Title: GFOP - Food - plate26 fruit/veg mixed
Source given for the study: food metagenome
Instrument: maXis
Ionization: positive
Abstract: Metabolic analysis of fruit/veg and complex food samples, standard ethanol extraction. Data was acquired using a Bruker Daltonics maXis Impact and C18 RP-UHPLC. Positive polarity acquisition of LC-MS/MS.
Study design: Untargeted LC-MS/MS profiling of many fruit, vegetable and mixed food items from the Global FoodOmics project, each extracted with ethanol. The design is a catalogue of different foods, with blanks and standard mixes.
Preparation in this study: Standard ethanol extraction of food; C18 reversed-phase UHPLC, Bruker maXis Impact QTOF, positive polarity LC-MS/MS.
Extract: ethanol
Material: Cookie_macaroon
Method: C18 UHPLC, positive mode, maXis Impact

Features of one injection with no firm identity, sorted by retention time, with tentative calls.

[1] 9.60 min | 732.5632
mass=552.498, height=1000 [C34H66NO4+]
mass=603.536, height=588
mass=280.264, height=452 [C18H34NO+]
mass=553.498, height=433 [C38H65O2+]
mass=570.506, height=357 [C34H68NO5+]
mass=262.249, height=344 [C18H32N+]
mass=604.539, height=302
mass=298.273, height=217 [C18H36NO2+]
mass=571.513, height=205
mass=263.236, height=172 [C18H31O+]
Assignment: Tentatively the lipid HexCer 34:1;O4 (C40H77NO10, [M+H]+).

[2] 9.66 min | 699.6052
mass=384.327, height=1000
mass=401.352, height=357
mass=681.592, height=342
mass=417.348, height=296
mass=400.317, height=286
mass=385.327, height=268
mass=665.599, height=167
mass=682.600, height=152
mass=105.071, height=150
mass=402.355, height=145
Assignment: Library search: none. No formula scored well. Mass differences fit H2O to 681.592.

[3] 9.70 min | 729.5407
mass=603.535, height=1000 [C39H71O4+]
mass=604.539, height=479
mass=601.520, height=182 [C39H69O4+]
mass=265.252, height=176 [C18H33O+]
mass=605.546, height=133 [C39H73O4+]
mass=148.996, height=125
mass=602.520, height=107
mass=340.289, height=92
mass=339.284, height=71
mass=95.086, height=68 [C7H11+]
Assignment: C41H78O8P+; most likely C41H77O8P as [M+H]+. No structure assigned. Likely class: Glycerophospholipids.
Possible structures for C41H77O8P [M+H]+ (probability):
- 30% CCCCCCCCC=CCCCCCCCC(=O)OCC(COP(=O)(O)OCC)OC(=O)CCCCCCCC=CCCCCCCCC
- 7% CCCCCCCCC=CCCCCCCCC(=O)OCC(COP(=O)(OC)OC)OC(=O)CCCCCCCC=CCCCCCCCC
- 5% CCCCCCCC=CCCCCCCCC(=O)OCC(COP(=O)(O)OCC)OC(=O)CCCCCCCC=CCCCCCCCCC
- 58% something else

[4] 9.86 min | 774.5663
mass=184.073, height=1000 [C5H15NO4P+]
mass=756.551, height=135 [C42H79NO8P+ (loss of H2O)]
mass=185.074, height=105
mass=757.568, height=80
mass=758.566, height=42
mass=601.519, height=38
mass=602.523, height=29
mass=774.570, height=25
mass=493.388, height=23
mass=772.561, height=22
Assignment: C42H81NO9P+; most likely C42H80NO9P as [M+H]+. No structure assigned. Likely class: Glycerophospholipids.

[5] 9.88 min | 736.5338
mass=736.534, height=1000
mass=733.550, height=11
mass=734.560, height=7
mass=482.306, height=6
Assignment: Composition C40H75NNaO9+; not identified further. This ion alone may not settle the call.

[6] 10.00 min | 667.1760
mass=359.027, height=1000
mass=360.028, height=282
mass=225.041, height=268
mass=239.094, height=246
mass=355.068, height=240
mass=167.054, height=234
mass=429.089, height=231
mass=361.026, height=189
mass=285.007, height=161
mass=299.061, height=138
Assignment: Likely siloxane background ion.

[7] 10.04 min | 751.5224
mass=148.996, height=1000 [C2H7NaO4P+]
mass=751.526, height=733 [C41H77NaO8P+ (precursor)]
mass=625.517, height=462
mass=626.518, height=272
mass=603.533, height=235 [C39H71O4+]
mass=469.268, height=206
mass=604.538, height=112
mass=627.523, height=56
mass=184.074, height=54
mass=749.507, height=49
Assignment: C41H77NaO8P+; most likely C41H77O8P as [M+Na]+. No structure assigned. Likely class: Glycerophospholipids.
Possible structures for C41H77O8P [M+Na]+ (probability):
- 30% CCCCCCCCC=CCCCCCCCC(=O)OCC(COP(=O)(O)OCC)OC(=O)CCCCCCCC=CCCCCCCCC
- 7% CCCCCCCCC=CCCCCCCCC(=O)OCC(COP(=O)(OC)OC)OC(=O)CCCCCCCC=CCCCCCCCC
- 63% something else

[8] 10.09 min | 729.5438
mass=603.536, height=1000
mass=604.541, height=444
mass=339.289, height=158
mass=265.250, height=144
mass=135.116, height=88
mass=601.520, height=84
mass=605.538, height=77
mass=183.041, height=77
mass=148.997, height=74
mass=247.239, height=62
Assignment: Composition C41H78O8P+; not identified further.

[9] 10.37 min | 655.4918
mass=655.490, height=1000 [C39H68NaO6+ (precursor)]
mass=319.225, height=63 [C20H31O3+]
mass=320.229, height=20
mass=375.244, height=18
mass=337.271, height=18
Assignment: C39H68NaO6+; most likely C39H68O6 as [M+Na]+. No structure assigned.

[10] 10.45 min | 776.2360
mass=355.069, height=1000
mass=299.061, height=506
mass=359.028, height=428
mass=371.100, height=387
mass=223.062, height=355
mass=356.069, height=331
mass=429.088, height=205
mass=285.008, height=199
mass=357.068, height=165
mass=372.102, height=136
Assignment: Likely siloxane background ion.

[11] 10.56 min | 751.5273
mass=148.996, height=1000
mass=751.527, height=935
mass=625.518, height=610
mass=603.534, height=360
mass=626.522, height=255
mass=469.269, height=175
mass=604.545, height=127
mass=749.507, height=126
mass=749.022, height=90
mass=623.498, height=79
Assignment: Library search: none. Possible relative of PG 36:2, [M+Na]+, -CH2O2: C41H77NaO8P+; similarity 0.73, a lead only. No formula scored well.

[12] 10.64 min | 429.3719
mass=165.090, height=1000 [C10H13O2+]
mass=177.090, height=239 [C11H13O2+]
mass=167.069, height=199
mass=163.110, height=182 [C11H15O+]
mass=191.106, height=180 [C12H15O2+]
mass=205.122, height=167 [C13H17O2+]
mass=429.373, height=162 [C29H49O2+ (precursor)]
mass=149.094, height=124 [C10H13O+]
mass=166.093, height=121
mass=151.074, height=116 [C9H11O2+]
Assignment: Best ion formula, uncertain: C29H49O2+.
Possible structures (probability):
- 30% Cc1c(C)c2c(c(C)c1O)C=CC(C)(CCCC(C)CCCC(C)CCCC(C)C)O2 as [M+H]+
- 7% Tocopherylquinone, CC1=C(C)C(=O)C(CCC(C)(O)CCCC(C)CCCC(C)CCCC(C)C)=C(C)C1=O as [M+H-H2O]+
- 63% something else

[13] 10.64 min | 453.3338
mass=187.035, height=1000 [C9H8NaO3+]
mass=453.334, height=127 [C28H46NaO3+ (precursor)]
mass=188.038, height=102
mass=205.046, height=77
Assignment: Best ion formula, uncertain: C28H46NaO3+.
Possible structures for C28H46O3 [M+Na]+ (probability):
- 11% Cc1c(O)cc2c(c1C=O)OC(C)(CCCC(C)CCCC(C)CCCC(C)C)CC2
- 10% Cc1cc(O)c(C=O)c2c1OC(C)(CCCC(C)CCCC(C)CCCC(C)C)CC2
- 6% CC(=O)c1c(O)ccc2c1OC(C)(CCCC(C)CCCC(C)CCCC(C)C)CC2
- 4% CC(=O)c1cc2c(cc1O)OC(C)(CCCC(C)CCCC(C)CCCC(C)C)CC2
- 69% something else

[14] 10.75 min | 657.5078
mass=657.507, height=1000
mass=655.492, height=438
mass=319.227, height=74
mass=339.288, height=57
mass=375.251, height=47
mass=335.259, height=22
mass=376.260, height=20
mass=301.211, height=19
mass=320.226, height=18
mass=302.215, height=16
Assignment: Composition C39H70NaO6+; not identified further.

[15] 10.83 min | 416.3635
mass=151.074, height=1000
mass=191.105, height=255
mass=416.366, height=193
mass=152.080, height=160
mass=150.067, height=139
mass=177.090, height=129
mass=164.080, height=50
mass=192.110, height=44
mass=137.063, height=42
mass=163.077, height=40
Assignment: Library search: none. Ranked ion formulas (unconfirmed): C26H46N3O+ (63% of fragment height). The first would be C26H45N3O as [M+H]+.

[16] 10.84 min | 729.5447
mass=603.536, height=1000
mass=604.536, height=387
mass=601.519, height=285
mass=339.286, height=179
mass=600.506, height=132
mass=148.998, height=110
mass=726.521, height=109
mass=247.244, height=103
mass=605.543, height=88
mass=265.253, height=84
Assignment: Composition C41H78O8P+; not identified further.

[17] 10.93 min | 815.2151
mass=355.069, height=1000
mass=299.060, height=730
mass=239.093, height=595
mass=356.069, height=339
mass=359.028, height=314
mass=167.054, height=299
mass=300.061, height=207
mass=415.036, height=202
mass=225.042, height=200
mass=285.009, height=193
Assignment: Likely siloxane background ion.

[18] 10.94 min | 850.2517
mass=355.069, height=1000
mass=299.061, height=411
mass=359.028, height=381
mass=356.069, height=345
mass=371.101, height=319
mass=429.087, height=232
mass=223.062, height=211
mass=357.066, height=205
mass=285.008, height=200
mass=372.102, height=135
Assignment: Likely siloxane background ion.

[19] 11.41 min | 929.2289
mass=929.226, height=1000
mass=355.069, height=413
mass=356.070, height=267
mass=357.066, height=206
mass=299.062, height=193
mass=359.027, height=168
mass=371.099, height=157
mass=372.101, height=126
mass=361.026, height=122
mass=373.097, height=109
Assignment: Likely siloxane background ion.

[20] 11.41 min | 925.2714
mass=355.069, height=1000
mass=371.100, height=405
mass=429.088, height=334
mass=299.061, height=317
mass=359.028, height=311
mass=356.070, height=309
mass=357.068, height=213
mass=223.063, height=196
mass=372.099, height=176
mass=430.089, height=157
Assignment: Likely siloxane background ion.

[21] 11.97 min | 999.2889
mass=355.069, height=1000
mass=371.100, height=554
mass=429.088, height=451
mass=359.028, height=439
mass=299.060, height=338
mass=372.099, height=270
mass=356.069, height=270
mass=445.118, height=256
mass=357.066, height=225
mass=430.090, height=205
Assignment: Likely siloxane background ion.

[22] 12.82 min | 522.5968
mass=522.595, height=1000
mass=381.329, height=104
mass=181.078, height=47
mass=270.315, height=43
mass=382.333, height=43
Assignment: Best ion formula, uncertain: C36H76N+.

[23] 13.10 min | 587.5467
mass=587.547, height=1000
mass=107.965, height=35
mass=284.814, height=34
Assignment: Composition C36H72N2NaO2+; not identified further. This ion alone may not settle the call.

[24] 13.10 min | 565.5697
mass=310.307, height=1000 [C20H40NO+]
mass=282.279, height=740 [C18H36NO+]
mass=299.304, height=300 [C18H39N2O+]
mass=327.334, height=271 [C20H43N2O+]
mass=283.280, height=180
mass=309.328, height=152
mass=281.292, height=147 [C18H37N2+]
mass=328.336, height=88
mass=565.565, height=87 [C36H73N2O2+ (precursor)]
mass=311.316, height=86
Assignment: Tentatively N-[2-(hexadecanoylamino)ethyl]octadecanamide, CCCCCCCCCCCCCCCCCC(=O)NCCNC(=O)CCCCCCCCCCCCCCC or a related isomer (C36H72N2O2, [M+H]+). Likely class: Fatty Acyls.
Possible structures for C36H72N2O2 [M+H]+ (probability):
- 43% N-[2-(hexadecanoylamino)ethyl]octadecanamide, CCCCCCCCCCCCCCCCCC(=O)NCCNC(=O)CCCCCCCCCCCCCCC
- 57% something else

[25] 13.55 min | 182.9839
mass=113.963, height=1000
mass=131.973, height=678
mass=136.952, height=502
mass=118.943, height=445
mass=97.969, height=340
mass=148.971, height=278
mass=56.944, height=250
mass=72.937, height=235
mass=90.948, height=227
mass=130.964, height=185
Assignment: Likely inorganic or metal-containing ion.
